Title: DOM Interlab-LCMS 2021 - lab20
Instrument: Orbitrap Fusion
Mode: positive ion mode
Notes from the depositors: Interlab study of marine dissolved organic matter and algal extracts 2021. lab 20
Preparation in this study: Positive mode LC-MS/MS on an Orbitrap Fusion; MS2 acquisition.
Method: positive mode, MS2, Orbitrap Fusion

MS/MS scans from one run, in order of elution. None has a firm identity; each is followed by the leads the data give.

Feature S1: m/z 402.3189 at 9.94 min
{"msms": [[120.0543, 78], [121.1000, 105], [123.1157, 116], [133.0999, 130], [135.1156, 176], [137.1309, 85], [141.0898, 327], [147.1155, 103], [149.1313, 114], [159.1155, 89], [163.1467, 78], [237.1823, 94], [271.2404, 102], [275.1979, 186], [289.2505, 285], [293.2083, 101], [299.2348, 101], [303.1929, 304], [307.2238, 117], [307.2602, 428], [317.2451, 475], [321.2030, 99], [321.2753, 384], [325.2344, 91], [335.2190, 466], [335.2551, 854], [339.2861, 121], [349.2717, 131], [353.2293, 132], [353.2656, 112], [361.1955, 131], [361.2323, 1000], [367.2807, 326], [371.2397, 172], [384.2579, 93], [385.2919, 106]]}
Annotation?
Mass differences fit NH3 to 385.2919, H2O + NH3 to 367.2807. Main product ions: 367.2807 C22H39O4+, 335.2551 C21H35O3+, 321.2753 C21H37O2+, 317.2451 C21H33O2+, 307.2602 C20H35O2+, 141.0898 C8H13O2+. C22H44NO5+; most likely C22H40O5 as [M+NH4]+. No structure assigned.

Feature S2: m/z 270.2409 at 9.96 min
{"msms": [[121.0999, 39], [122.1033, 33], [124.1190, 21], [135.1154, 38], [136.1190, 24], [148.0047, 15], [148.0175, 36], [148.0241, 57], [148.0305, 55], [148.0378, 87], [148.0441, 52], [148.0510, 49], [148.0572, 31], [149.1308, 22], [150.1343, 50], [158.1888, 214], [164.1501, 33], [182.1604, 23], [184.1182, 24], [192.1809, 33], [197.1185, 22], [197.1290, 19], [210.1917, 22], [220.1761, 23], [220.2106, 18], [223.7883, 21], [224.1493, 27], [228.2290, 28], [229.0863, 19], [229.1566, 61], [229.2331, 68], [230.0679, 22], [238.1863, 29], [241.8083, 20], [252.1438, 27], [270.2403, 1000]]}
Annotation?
Mass differences fit C2H2O to 228.2290. The ion is C16H32NO2+.

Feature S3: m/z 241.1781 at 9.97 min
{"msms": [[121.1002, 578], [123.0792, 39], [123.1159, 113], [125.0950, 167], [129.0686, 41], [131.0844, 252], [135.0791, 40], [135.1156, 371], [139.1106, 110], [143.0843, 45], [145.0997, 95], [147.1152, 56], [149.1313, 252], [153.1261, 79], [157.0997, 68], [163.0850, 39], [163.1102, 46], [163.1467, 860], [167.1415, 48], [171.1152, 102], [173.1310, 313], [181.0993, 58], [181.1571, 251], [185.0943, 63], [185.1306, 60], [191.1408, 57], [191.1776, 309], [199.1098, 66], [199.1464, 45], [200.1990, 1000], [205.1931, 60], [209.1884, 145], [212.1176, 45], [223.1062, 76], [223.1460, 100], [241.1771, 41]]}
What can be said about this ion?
Mass differences fit C2H4O2 to 181.1571. Assigned ions: 173.1310 C13H17+, 163.1467 C12H19+, 149.1313 C11H17+, 135.1156 C10H15+, 131.0844 C10H11+, 121.1002 C9H13+. The ion is C14H25O3+.

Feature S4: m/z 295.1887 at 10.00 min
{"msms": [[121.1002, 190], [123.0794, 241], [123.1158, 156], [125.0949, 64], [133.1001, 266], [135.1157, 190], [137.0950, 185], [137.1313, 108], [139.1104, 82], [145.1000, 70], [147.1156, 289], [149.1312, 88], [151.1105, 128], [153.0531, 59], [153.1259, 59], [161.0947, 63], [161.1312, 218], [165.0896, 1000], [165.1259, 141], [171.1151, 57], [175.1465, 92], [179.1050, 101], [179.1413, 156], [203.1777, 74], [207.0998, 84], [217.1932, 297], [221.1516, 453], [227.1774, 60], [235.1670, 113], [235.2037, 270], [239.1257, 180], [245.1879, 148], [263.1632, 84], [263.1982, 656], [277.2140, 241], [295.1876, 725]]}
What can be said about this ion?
Mass differences fit C4H8 to 239.1257, C2H4O2 to 235.1670. Fragment formulas: 221.1516 C14H21O2+, 217.1932 C16H25+, 165.0896 C10H13O2+, 147.1156 C11H15+. C17H27O4+; most likely C17H26O4 as [M+H]+. No structure assigned.

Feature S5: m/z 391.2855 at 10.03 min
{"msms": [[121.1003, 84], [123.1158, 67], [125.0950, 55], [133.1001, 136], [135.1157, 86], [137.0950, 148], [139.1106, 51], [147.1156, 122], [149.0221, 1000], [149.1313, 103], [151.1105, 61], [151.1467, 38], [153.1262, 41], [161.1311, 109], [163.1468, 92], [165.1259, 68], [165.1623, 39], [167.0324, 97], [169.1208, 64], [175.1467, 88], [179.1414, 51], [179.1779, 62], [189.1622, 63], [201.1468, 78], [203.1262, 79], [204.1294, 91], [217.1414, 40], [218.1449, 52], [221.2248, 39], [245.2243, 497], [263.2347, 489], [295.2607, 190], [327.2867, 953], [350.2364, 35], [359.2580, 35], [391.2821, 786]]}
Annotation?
Small ions: 161.1311 C12H17+, 149.1313 C11H17+, 147.1156 C11H15+, 137.0950 C9H13O+, 133.1001 C10H13+. Candidate ion formulas, none certain: C21H43O4S+ (96% of fragment height). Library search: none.

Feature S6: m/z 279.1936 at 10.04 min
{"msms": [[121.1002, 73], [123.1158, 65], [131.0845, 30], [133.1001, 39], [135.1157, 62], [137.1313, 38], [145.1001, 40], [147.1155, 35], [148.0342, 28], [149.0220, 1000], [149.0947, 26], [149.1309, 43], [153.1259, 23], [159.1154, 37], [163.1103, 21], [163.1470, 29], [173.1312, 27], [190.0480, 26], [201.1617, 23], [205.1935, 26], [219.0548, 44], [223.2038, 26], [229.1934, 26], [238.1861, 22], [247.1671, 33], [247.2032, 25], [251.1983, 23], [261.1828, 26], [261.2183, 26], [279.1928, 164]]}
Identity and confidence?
Assigned ions: 135.1157 C10H15+, 123.1158 C9H15+, 121.1002 C9H13+. The ion is C17H27O3+.

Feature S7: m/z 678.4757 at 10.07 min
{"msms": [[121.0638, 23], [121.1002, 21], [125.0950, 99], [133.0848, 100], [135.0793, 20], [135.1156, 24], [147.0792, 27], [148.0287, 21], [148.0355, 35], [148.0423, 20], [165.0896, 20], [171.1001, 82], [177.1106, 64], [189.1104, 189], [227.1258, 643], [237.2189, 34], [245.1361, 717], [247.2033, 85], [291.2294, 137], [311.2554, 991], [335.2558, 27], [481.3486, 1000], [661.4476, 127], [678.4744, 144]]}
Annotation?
Mass differences fit NH3 to 661.4476. Small ions: 171.1001 C9H15O3+, 133.0848 C6H13O3+, 125.0950 C8H13O+. Formula: undetermined. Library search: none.

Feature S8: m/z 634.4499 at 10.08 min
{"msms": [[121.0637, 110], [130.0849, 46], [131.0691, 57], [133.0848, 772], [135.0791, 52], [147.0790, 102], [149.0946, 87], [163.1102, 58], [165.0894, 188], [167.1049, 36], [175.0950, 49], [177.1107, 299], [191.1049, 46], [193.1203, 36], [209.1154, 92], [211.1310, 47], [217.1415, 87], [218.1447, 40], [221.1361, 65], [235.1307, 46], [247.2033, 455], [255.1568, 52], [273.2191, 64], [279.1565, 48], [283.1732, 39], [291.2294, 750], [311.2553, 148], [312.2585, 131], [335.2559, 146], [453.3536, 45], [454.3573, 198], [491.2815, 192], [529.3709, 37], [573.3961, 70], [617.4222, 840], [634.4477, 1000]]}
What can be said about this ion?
Mass differences fit NH3 to 617.4222. Assigned ions: 617.4222 C33H61O10+, 133.0848 C6H13O3+. Tentatively Nonoxynol-9, CCCCCCCCCc1ccc(OCCOCCOCCOCCOCCOCCOCCOCCOCCO)cc1 (C33H60O10, [M+NH4]+). Likely class: Phenol ethers.
Possible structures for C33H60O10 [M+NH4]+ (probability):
  Nonoxynol-9, CCCCCCCCCc1ccc(OCCOCCOCCOCCOCCOCCOCCOCCOCCO)cc1 0.51
  CCC(C)CCC(CC)c1ccc(OCCOCCOCCOCCOCCOCCOCCOCCOCCO)cc1 0.07
  CCC(C)CC(C)(CC)c1ccc(OCCOCCOCCOCCOCCOCCOCCOCCOCCO)cc1 0.06
  CCCCCCC(C)(C)c1ccc(OCCOCCOCCOCCOCCOCCOCCOCCOCCO)cc1 0.05
  other 0.31

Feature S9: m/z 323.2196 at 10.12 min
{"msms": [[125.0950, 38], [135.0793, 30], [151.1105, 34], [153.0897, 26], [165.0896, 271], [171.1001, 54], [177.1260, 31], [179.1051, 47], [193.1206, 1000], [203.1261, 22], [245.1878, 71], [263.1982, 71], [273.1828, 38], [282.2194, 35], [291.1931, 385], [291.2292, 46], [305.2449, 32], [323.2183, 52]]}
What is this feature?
Mass differences fit CH4O to 291.1931. Fragments: 291.1931 C18H27O3+, 263.1982 C17H27O2+, 245.1878 C17H25O+, 193.1206 C12H17O2+, 171.1001 C9H15O3+, 165.0896 C10H13O2+. C19H31O4+; most likely C19H30O4 as [M+H]+. No structure assigned.

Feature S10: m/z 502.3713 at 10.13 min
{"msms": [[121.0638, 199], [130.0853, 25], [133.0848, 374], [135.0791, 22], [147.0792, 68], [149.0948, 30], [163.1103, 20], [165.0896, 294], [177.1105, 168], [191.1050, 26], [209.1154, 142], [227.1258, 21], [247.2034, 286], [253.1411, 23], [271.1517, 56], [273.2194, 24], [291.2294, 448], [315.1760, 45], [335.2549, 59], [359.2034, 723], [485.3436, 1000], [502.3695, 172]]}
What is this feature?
Mass differences fit NH3 to 485.3436. Assigned ions: 485.3436 C27H49O7+, 359.2034 C18H31O7+. C27H52NO7+; most likely C27H48O7 as [M+NH4]+. No structure assigned. Likely class: Benzene and substituted derivatives.
Possible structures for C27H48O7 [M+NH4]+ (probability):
  CCCCCCC(C)(C)c1ccc(OCCOCCOCCOCCOCCOCCO)cc1 0.13
  CCCCCCCCCc1ccc(OCCOCCOCCOCCOCCOCCO)cc1 0.12
  other 0.75

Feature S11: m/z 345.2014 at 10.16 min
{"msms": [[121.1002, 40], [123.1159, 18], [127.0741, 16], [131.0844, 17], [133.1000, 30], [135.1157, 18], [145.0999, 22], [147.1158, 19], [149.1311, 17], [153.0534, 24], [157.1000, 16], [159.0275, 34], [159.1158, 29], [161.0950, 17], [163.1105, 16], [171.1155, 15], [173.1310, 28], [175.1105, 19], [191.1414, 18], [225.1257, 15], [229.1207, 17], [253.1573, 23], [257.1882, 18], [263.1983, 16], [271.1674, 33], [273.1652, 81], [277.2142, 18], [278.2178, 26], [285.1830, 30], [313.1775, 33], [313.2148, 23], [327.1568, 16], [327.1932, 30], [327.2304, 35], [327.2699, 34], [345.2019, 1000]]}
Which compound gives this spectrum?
The ion is C19H30NaO4+. This ion alone may not settle the call.

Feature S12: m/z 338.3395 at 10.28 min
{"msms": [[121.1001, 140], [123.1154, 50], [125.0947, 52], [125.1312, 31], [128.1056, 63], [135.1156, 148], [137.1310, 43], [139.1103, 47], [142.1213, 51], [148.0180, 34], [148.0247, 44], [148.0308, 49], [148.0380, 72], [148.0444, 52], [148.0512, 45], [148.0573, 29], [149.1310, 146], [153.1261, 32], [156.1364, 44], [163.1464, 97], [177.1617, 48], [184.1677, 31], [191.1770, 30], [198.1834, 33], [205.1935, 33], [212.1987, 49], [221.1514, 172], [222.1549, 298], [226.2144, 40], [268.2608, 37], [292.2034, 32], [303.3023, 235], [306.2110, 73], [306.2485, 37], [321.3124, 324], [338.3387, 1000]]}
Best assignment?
Mass differences fit NH3 to 321.3124, H2O + NH3 to 303.3023. Assigned ions: 321.3124 C22H41O+, 303.3023 C22H39+, 149.1310 C11H17+, 135.1156 C10H15+. Probably FA 22:1 amide, C22H43NO, as [M+H]+.

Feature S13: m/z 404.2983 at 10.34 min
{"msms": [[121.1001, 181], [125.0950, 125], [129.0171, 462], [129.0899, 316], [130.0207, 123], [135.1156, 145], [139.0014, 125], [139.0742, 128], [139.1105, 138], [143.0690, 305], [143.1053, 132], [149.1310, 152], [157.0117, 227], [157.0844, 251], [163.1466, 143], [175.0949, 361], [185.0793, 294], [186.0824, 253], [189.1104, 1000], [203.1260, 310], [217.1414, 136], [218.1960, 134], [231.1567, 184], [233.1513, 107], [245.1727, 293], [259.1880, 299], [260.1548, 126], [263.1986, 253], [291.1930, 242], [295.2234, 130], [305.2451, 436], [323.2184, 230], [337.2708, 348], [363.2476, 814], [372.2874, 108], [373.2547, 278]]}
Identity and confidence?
Mass differences fit CH5N to 373.2547. Small ions: 157.0844 C8H13O3+, 157.0117 C6H5O5+, 143.0690 C7H11O3+, 129.0899 C7H13O2+, 129.0171 C5H5O4+. Formula: undetermined. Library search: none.

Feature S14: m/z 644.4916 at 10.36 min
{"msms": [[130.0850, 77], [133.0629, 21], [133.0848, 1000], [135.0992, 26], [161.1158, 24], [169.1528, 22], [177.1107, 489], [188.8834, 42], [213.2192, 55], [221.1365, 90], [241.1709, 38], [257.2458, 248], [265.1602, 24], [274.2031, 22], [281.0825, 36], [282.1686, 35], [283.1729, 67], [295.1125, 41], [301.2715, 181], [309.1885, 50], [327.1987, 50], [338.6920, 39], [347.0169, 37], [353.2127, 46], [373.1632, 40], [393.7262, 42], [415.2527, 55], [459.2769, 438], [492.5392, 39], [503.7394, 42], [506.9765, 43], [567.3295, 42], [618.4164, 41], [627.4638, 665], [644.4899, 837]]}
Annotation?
Mass differences fit NH3 to 627.4638. Assigned ions: 627.4638 C32H67O11+, 133.0848 C6H13O3+. [M+NH4]+ of C32H66O11; a weak lead is CCCCCCCCCCCCOCCOCCOCCOCCOCCOCCOCCOCCOCCOCCO or something close to it. Likely class: Organooxygen compounds.
Possible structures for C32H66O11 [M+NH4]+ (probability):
  CCCCCCCCCCCCOCCOCCOCCOCCOCCOCCOCCOCCOCCOCCO 0.51
  other 0.49

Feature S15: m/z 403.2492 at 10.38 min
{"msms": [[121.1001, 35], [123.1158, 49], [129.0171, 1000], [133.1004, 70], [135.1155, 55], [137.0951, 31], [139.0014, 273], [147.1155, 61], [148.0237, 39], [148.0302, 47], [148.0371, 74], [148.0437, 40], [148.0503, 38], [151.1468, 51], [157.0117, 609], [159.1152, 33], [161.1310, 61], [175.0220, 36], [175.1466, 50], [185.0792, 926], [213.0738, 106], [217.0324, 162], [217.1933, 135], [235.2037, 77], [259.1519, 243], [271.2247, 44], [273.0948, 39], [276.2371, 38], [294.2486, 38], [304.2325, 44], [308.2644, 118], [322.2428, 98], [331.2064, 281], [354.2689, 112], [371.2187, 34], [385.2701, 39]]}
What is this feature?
Small ions: 161.1310 C12H17+, 157.0117 C6H5O5+, 147.1155 C11H15+, 133.1004 C10H13+, 129.0171 C5H5O4+. Formula: undetermined. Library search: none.

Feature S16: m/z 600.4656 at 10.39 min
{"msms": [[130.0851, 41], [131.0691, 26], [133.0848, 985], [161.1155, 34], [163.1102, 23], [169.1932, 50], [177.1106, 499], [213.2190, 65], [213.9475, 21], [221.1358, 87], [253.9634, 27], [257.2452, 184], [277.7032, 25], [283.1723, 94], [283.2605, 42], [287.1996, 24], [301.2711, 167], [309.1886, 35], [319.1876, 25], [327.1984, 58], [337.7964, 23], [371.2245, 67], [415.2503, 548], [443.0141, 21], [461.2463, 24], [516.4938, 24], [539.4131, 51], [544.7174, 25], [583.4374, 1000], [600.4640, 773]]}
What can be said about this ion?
Mass differences fit NH3 to 583.4374. Fragment formulas: 583.4374 C30H63O10+, 415.2503 C18H39O10+, 177.1106 C8H17O4+, 133.0848 C6H13O3+. [M+NH4]+ of C30H62O10; probably Polidocanol, CCCCCCCCCCCCOCCOCCOCCOCCOCCOCCOCCOCCOCCO or a near isomer. Likely class: Organooxygen compounds.
Possible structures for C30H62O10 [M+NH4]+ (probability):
  Polidocanol, CCCCCCCCCCCCOCCOCCOCCOCCOCCOCCOCCOCCOCCO 0.79
  other 0.21
